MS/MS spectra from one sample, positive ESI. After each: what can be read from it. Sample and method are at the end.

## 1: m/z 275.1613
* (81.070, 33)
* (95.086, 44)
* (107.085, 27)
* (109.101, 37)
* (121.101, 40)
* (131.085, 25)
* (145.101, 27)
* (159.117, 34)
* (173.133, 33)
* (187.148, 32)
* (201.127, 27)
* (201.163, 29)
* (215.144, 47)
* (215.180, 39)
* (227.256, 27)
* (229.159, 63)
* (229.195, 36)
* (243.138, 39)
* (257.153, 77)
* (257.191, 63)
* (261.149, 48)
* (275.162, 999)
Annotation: Likely formula C15H24O3 ([M+Na]+, ion C15H24NaO3+). This ion alone may not settle the call. Confidence 0.83. RT 18.1 min.
Assigned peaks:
  m/z 275.162 C15H24NaO3+ (precursor)
  m/z 257.153 C15H22NaO2+ (loss of H2O)
  m/z 215.144 C15H19O+ (loss of H5NaO2)
  m/z 201.163 C15H21+ (loss of H3NaO3)
  m/z 201.127 C14H17O+ (loss of CH7NaO2)
  m/z 187.148 C14H19+ (loss of CH5NaO3)
  m/z 173.133 C13H17+
  m/z 159.117 C12H15+
  m/z 145.101 C11H13+
  m/z 131.085 C10H11+
  m/z 121.101 C9H13+
  m/z 109.101 C8H13+
  m/z 107.085 C8H11+
  m/z 95.086 C7H11+
  m/z 81.070 C6H9+

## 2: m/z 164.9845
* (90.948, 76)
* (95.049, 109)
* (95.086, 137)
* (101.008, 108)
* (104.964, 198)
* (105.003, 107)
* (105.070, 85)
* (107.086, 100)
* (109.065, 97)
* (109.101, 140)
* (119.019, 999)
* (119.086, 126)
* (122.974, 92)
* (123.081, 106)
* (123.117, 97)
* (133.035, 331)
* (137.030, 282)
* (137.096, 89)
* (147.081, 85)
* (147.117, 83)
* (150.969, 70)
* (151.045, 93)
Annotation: Neutral losses: C2H4O2 to 104.964. RT 18.2 min.

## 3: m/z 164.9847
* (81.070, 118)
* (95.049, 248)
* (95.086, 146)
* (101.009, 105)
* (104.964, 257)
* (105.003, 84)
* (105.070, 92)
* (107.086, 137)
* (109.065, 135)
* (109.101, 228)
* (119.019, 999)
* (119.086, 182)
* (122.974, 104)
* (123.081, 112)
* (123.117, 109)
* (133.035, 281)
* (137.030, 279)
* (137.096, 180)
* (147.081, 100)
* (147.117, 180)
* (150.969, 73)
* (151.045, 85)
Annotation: Neutral losses: C2H2O to 122.974, C2H4O2 to 104.964. RT 18.0 min.

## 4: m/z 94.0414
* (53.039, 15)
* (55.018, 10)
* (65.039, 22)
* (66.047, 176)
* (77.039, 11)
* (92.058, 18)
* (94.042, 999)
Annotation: Neutral losses: CO to 66.047. Fragments with one fitting formula: 77.039 C6H5+, 65.039 C5H5+, 55.018 C3H3O+, 53.039 C4H5+. RT 18.2 min.

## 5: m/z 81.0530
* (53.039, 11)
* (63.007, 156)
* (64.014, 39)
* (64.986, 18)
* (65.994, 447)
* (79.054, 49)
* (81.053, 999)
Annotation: Best ion formula, uncertain: C5H6N+. What was isolated is the M+1 isotope of that ion. RT 18.0 min.

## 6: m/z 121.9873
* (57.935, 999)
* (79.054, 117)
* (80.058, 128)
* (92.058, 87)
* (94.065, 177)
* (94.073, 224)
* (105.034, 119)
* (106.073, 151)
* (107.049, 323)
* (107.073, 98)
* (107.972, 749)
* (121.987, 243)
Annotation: Reads as inorganic or metal-containing ion. This scan alone may not settle the call. Confidence 0.78. RT 18.3 min.

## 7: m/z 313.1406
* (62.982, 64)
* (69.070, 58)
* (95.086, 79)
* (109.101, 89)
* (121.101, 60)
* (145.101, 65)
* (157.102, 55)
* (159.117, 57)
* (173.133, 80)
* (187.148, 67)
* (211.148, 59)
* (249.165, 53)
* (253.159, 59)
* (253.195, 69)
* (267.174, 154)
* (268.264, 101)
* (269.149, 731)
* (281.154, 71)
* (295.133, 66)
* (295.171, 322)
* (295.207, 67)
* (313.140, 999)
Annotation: Best ion formula, uncertain: C17H22NaO4+. RT 18.4 min.

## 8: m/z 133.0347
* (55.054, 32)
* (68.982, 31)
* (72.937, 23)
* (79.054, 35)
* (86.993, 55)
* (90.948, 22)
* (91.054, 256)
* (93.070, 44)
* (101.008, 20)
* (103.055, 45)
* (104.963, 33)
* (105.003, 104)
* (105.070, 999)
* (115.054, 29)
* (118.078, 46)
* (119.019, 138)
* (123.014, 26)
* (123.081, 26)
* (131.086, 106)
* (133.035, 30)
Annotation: Likely magnesium adduct ion: MgC3H9O4+. This scan alone may not settle the call. Confidence 0.81. RT 18.2 min.

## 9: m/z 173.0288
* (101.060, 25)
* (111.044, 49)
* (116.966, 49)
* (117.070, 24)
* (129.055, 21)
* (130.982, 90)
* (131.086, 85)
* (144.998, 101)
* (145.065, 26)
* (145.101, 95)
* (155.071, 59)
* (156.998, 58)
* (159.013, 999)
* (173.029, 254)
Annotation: Neutral losses: C2H4 to 144.998. RT 18.2 min.

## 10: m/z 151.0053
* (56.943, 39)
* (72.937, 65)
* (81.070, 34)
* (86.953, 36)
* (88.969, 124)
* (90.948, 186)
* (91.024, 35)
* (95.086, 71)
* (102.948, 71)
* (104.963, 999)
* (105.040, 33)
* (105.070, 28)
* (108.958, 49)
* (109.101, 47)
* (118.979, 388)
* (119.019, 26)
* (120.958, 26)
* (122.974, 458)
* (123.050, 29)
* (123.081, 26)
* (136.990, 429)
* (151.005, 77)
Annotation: Reads as inorganic or metal-containing ion. Confidence 0.80. RT 18.3 min.

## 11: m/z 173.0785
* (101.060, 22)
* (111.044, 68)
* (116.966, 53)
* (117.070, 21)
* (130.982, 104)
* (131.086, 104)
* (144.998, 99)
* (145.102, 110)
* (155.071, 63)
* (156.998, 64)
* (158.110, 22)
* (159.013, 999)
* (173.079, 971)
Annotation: Best ion formula, uncertain: C6H14NaO4+. This ion alone may not settle the call. RT 18.0 min.

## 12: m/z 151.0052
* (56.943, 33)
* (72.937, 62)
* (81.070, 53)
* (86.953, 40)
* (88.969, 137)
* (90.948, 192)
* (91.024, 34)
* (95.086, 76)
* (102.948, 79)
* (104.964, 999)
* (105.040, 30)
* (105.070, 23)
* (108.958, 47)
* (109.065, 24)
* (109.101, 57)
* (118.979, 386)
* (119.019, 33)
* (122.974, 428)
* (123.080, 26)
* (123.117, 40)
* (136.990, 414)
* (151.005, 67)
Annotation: Reads as inorganic or metal-containing ion. Confidence 0.80. RT 18.1 min.

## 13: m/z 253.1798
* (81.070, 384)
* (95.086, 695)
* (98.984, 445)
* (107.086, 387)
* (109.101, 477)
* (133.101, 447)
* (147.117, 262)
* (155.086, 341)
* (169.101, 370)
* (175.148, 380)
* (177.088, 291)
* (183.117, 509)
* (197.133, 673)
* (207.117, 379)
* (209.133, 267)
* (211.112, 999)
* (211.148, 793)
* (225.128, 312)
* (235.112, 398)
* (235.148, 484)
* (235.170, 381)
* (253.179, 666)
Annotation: Likely formula C15H24O3 ([M+H]+, ion C15H25O3+). RT 18.3 min.

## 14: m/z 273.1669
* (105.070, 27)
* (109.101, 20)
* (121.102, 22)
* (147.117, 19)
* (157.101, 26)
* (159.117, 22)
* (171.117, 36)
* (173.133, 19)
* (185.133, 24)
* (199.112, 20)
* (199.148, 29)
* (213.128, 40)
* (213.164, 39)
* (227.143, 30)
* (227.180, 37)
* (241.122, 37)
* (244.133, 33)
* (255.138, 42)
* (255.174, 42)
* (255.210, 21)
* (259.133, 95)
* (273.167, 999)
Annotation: Best ion formula, uncertain: C18H23O2+. What was isolated is the M+2 isotope of that ion. Confidence 0.79. RT 18.1 min.

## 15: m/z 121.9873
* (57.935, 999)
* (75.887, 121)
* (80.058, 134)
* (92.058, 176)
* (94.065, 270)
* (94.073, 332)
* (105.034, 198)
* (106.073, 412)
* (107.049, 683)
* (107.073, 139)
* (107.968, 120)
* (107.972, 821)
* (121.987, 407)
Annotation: Reads as inorganic or metal-containing ion. This scan alone may not settle the call. Confidence 0.78. RT 18.0 min.

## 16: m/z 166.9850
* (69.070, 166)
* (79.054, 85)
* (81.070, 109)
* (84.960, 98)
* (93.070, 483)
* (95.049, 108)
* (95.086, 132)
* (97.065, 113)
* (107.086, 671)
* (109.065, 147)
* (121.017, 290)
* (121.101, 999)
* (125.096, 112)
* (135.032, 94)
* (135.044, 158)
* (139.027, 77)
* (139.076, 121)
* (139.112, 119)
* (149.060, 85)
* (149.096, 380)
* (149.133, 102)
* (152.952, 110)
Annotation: Reads as inorganic or metal-containing ion. This scan alone may not settle the call. Confidence 0.76. RT 18.1 min.

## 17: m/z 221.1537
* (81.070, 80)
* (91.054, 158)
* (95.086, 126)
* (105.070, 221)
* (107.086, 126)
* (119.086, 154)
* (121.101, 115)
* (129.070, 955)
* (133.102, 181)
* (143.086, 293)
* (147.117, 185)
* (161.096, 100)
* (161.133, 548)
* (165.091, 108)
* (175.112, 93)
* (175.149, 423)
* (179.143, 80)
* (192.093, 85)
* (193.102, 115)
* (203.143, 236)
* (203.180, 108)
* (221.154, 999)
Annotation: Ion formula C14H21O2+; adduct and structure open. Confidence 0.99. RT 18.1 min.
Assigned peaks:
  m/z 221.154 C14H21O2+ (precursor)
  m/z 203.143 C14H19O+ (loss of H2O)
  m/z 179.143 C12H19O+ (loss of C2H2O)
  m/z 175.149 C13H19+ (loss of CH2O2)
  m/z 175.112 C12H15O+ (loss of C2H6O)
  m/z 165.091 C10H13O2+ (loss of C4H8)
  m/z 161.133 C12H17+ (loss of C2H4O2)
  m/z 161.096 C11H13O+ (loss of C3H8O)
  m/z 147.117 C11H15+ (loss of C3H6O2)
  m/z 143.086 C11H11+ (loss of C3H10O2)
  m/z 133.102 C10H13+ (loss of C4H8O2)
  m/z 121.101 C9H13+
  m/z 119.086 C9H11+
  m/z 107.086 C8H11+
  m/z 105.070 C8H9+
  m/z 95.086 C7H11+
  m/z 91.054 C7H7+
  m/z 81.070 C6H9+

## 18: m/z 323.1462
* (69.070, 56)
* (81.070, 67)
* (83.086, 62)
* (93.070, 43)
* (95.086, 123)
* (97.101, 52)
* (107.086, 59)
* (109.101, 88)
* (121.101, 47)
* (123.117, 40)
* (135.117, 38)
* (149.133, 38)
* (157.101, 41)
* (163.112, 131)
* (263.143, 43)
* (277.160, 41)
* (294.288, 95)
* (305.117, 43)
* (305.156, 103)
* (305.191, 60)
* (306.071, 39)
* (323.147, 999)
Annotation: Likely formula C15H24O6 ([M+Na]+, ion C15H24NaO6+). This scan alone may not settle the call. Confidence 0.73. RT 18.1 min.
Assigned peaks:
  m/z 323.147 C15H24NaO6+ (precursor)
  m/z 163.112 C11H15O+
  m/z 157.101 C12H13+
  m/z 149.133 C11H17+
  m/z 135.117 C10H15+
  m/z 123.117 C9H15+
  m/z 121.101 C9H13+
  m/z 109.101 C8H13+
  m/z 107.086 C8H11+
  m/z 97.101 C7H13+
  m/z 95.086 C7H11+
  m/z 93.070 C7H9+
  m/z 83.086 C6H11+
  m/z 81.070 C6H9+
  m/z 69.070 C5H9+

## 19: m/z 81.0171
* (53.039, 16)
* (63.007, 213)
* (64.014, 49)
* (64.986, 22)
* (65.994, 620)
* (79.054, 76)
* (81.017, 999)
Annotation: Neutral losses: H2O to 63.007. RT 18.1 min.

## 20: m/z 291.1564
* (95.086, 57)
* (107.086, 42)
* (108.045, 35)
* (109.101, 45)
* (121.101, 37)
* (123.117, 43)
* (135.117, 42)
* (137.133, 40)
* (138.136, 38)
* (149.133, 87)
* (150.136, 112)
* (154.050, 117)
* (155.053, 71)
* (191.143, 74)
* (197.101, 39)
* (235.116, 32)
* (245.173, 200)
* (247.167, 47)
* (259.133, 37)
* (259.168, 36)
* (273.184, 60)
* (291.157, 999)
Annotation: Ion formula C15H24NaO4+; adduct and structure open. This scan alone may not settle the call. RT 18.3 min.

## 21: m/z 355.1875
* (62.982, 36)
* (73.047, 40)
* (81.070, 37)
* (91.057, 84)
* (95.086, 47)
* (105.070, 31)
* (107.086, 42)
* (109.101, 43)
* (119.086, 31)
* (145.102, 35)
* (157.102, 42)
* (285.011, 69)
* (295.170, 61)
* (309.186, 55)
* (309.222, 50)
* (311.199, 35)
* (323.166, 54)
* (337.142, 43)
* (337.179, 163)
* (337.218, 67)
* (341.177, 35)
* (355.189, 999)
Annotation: Best ion formula, uncertain: C20H28NaO4+. Confidence 0.79. RT 18.0 min.
Assigned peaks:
  m/z 355.189 C20H28NaO4+ (precursor)
  m/z 337.179 C20H26NaO3+ (loss of H2O)
  m/z 311.199 C19H28NaO2+ (loss of CO2)
  m/z 295.170 C20H23O2+ (loss of H5NaO2)
  m/z 157.102 C12H13+
  m/z 145.102 C11H13+
  m/z 119.086 C9H11+
  m/z 109.101 C8H13+
  m/z 107.086 C8H11+
  m/z 105.070 C8H9+
  m/z 95.086 C7H11+
  m/z 81.070 C6H9+

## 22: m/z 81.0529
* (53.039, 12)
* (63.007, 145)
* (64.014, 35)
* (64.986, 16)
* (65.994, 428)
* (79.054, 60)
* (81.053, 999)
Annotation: Best ion formula, uncertain: C5H6N+. What was isolated is the M+1 isotope of that ion. RT 18.4 min.

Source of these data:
Instrument: Q Exactive HF
Study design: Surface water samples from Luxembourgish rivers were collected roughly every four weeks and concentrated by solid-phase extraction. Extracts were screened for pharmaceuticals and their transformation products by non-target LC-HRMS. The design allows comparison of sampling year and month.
Material: river surface water
Extract: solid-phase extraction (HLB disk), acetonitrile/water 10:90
Method: LC-HRMS Q Exactive HF, positive mode
Setting: river, Luxembourg monitoring
Project: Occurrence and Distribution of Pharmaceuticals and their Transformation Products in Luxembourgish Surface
